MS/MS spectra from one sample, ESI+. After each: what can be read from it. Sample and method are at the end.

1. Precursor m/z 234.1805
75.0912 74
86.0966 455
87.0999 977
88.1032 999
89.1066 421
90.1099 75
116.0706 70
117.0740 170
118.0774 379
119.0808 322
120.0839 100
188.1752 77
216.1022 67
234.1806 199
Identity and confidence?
Low-mass fragments fit 116.0706 C5H10NO2+, 86.0966 C5H12N+. Commonly read as 86.0966 (leucine or isoleucine immonium), though other structures fit. Elutes at 2.4 min.

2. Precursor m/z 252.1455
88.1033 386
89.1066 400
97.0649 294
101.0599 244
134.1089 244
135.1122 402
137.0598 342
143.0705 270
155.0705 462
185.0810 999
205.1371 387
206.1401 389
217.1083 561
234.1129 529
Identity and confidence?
Precursor loses H2O + NH3 to 217.1083, CH2O2 to 206.1401. Low-mass fragments fit 101.0599 C5H9O2+. Elutes at 2.0 min.

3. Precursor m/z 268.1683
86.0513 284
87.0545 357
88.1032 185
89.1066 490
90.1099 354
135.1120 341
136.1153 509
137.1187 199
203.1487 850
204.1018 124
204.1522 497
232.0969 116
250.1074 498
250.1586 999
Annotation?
Precursor loses H2O to 250.1586, CH2O2 + H2O to 204.1522. Elutes at 2.1 min.

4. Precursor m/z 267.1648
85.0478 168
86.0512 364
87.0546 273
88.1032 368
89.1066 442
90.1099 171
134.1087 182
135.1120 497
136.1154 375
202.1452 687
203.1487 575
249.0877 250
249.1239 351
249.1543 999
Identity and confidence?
Precursor loses H2O to 249.1543, CH2O2 + H2O to 203.1487. Elutes at 2.1 min.

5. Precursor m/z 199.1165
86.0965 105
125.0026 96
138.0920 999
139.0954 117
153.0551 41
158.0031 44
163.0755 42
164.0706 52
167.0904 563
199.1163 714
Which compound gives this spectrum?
Precursor loses CH4O to 167.0904. Elutes at 2.3 min.

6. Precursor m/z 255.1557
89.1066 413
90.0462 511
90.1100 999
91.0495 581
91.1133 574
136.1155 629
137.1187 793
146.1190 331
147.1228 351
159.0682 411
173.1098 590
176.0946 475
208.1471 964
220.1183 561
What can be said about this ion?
Precursor loses H2O + NH3 to 220.1183. Elutes at 2.0 min.

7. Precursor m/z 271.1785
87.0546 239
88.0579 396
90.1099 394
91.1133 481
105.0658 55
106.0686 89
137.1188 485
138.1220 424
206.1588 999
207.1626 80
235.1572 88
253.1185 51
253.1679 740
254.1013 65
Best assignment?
Precursor loses H2O to 253.1679. Elutes at 2.1 min.

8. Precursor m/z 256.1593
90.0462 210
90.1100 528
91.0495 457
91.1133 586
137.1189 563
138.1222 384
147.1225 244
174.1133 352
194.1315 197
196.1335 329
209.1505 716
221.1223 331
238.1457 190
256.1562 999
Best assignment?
Precursor loses H2O + NH3 to 221.1223. Elutes at 2.0 min.

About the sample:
Source given for the study: environmental samples
Acquired on: Q Exactive
Study design: Marine dissolved organic matter was extracted from seawater at Ocean Station Papa during the EXPORTS 2018 cruise. Dark bioassay incubations were sampled at initial and stationary phases to track changes in organic matter composition and bacterioplankton. The design compares initial and final time points within incubation experiments.
Sample: setting: dark incubation experiment; time: initial; material: seawater dissolved organic matter extract; extract: PPL solid-phase extraction, methanol eluate
Project: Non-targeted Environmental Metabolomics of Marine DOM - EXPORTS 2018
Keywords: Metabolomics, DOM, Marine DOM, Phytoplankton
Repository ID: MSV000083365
